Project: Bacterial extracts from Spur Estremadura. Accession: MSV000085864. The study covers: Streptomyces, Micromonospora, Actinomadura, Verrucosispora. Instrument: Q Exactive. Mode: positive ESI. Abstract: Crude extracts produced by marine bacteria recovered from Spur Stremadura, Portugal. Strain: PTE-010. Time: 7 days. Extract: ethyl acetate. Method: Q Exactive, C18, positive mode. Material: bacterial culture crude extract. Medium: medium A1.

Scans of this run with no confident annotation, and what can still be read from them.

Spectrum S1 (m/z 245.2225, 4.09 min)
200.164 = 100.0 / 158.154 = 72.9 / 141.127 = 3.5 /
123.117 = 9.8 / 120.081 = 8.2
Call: Neutral losses: C2H7N to 200.164. Ranked ion formulas (unconfirmed): C13H29N2O2+, score 0.74. If right, neutral C13H28N2O2, [M+H]+. If C13H29N2O2+: main product ions: 200.164 C11H22NO2+, 158.154 C9H20NO+, 123.117 C9H15+, 120.081 C8H10N+.

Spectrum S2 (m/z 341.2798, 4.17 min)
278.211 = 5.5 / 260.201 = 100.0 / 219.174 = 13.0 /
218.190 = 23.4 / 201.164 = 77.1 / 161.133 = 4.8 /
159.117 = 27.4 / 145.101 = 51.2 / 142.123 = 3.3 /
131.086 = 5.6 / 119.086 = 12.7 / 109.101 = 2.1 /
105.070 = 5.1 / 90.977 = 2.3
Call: Best ion formula, uncertain: C19H37N2O3+.
Annotated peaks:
- 278.211 C17H28NO2+
- 260.201 C17H26NO+
- 161.133 C12H17+
- 159.117 C12H15+
- 145.101 C11H13+
- 131.086 C10H11+
- 119.086 C9H11+
- 105.070 C8H9+

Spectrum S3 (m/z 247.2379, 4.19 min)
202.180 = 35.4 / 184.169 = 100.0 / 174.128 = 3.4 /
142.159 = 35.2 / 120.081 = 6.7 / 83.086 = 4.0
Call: Neutral losses: C2H7N to 202.180. Ranked ion formulas (unconfirmed): C13H31N2O2+, score 0.69. If right, neutral C13H30N2O2, [M+H]+. If C13H31N2O2+: peaks explained: 202.180 C11H24NO2+, 184.169 C11H22NO+, 142.159 C9H20N+.

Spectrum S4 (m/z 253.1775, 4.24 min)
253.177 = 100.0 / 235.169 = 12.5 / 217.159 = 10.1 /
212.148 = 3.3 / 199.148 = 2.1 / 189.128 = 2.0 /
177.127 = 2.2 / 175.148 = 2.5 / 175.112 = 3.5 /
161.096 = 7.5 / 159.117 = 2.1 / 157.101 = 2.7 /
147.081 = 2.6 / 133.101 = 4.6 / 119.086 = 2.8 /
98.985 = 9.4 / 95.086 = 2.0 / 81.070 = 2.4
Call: Composition C13H26NaO3+; not identified further. Another ion of the same compound would help confirm this.

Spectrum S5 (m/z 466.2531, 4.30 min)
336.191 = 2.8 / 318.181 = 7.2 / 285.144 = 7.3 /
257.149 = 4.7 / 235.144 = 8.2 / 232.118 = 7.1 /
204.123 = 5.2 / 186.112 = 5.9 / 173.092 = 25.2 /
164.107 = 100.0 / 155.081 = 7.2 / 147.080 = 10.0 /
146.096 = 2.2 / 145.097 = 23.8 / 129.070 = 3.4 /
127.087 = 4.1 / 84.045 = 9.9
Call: Ion C23H36N3O7+, likely [M+H]+ of C23H35N3O7; structure open.
Annotated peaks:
- 318.181 C17H24N3O3+
- 285.144 C13H21N2O5+
- 257.149 C12H21N2O4+
- 235.144 C13H19N2O2+
- 232.118 C10H18NO5+
- 204.123 C9H18NO4+
- 186.112 C9H16NO3+
- 173.092 C7H13N2O3+
- 164.107 C10H14NO+
- 155.081 C7H11N2O2+
- 147.080 C10H11O+
- 145.097 C6H13N2O2+
- 127.087 C6H11N2O+
- 84.045 C4H6NO+

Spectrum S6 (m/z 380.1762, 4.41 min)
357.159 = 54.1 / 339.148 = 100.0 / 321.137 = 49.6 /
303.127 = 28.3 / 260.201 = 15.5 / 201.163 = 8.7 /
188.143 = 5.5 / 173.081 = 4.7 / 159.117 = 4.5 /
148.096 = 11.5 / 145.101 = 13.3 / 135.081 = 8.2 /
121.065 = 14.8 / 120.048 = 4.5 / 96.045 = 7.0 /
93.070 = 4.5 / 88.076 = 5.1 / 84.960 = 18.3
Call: Small ions: 148.096 C6H14NO3+, 145.101 C11H13+, 96.045 C5H6NO+, 88.076 C4H10NO+.

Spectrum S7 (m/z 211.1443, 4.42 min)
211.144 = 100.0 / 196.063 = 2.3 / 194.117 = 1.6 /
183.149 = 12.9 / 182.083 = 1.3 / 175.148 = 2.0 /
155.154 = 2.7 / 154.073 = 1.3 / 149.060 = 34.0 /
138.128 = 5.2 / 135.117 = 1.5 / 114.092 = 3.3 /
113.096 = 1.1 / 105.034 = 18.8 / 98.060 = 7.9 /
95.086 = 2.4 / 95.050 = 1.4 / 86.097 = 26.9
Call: Composition C11H19N2O2+; not identified further. Likely class: Carboxylic acids and derivatives.
Annotated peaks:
- 211.144 C11H19N2O2+ (precursor)
- 194.117 C11H16NO2+
- 183.149 C10H19N2O+
- 155.154 C9H19N2+
- 138.128 C9H16N+
- 135.117 C10H15+
- 114.092 C6H12NO+
- 105.034 C7H5O+
- 98.060 C5H8NO+
- 95.086 C7H11+
- 95.050 C6H7O+
- 86.097 C5H12N+

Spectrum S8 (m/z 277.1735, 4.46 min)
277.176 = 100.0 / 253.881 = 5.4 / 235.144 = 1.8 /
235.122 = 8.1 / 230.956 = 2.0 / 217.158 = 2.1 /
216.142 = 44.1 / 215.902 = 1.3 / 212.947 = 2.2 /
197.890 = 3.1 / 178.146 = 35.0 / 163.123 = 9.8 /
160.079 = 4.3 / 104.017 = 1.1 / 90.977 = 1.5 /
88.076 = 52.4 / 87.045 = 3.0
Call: Small ions: 163.123 C10H15N2+.

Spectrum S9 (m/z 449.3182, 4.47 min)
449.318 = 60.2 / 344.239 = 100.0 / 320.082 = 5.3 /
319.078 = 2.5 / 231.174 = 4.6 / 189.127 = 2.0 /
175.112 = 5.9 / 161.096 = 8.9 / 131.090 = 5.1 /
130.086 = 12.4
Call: Ranked ion formulas (unconfirmed): C29H41N2O2+, score 0.21.

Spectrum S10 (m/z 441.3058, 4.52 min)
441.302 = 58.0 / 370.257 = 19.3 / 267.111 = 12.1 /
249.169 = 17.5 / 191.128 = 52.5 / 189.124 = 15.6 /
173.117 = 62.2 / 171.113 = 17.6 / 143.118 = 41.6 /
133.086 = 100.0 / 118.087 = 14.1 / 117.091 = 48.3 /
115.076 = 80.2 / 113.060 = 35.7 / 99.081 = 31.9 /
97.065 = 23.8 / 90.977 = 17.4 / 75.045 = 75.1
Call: Small ions: 118.087 C5H12NO2+, 113.060 C6H9O2+, 99.081 C6H11O+, 97.065 C6H9O+, 75.045 C3H7O2+.

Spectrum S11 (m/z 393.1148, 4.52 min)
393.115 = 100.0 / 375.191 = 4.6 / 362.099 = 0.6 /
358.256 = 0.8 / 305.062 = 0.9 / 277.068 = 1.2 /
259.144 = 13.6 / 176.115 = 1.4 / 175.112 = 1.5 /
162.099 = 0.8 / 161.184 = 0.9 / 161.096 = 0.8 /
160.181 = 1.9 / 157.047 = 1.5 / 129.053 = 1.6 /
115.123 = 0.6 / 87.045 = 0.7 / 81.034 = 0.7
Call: Best ion formula, uncertain: C17H22NaO9+. Another ion of the same compound would help confirm this.

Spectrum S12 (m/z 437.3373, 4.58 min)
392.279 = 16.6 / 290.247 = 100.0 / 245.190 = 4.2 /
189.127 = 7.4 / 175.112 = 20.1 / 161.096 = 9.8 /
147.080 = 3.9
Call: Neutral losses: C2H7N to 392.279. Ranked ion formulas (unconfirmed): C25H45N2O4+, score 0.86. If right, neutral C25H44N2O4, [M+H]+. If C25H45N2O4+: fragment formulas: 392.279 C23H38NO4+, 290.247 C19H32NO+, 245.190 C17H25O+, 189.127 C13H17O+, 175.112 C12H15O+, 161.096 C11H13O+.

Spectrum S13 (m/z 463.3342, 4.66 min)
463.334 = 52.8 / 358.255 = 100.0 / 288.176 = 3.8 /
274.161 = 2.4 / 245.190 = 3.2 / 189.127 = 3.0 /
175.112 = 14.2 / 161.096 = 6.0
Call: Ranked ion formulas (unconfirmed): C30H43N2O2+, score 0.15.

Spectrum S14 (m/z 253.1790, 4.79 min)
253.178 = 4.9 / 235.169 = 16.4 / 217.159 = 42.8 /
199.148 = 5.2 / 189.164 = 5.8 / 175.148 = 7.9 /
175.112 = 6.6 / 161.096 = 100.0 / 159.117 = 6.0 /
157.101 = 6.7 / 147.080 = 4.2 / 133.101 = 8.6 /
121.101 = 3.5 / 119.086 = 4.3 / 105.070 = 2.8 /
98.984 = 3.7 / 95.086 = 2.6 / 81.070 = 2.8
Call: Ion C15H25O3+, likely [M+H]+ of C15H24O3; structure open. Much of the strong signal is not assigned to this ion.

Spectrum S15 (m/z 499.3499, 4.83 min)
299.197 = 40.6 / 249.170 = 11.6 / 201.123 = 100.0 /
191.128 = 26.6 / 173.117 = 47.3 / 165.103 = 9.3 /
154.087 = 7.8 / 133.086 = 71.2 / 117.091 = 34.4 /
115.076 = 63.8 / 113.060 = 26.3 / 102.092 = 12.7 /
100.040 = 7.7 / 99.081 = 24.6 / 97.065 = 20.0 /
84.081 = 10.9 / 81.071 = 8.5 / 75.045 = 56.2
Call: Small ions: 102.092 C5H12NO+, 100.040 C4H6NO2+, 99.081 C6H11O+, 97.065 C6H9O+, 84.081 C5H10N+, 81.071 C6H9+, 75.045 C3H7O2+.
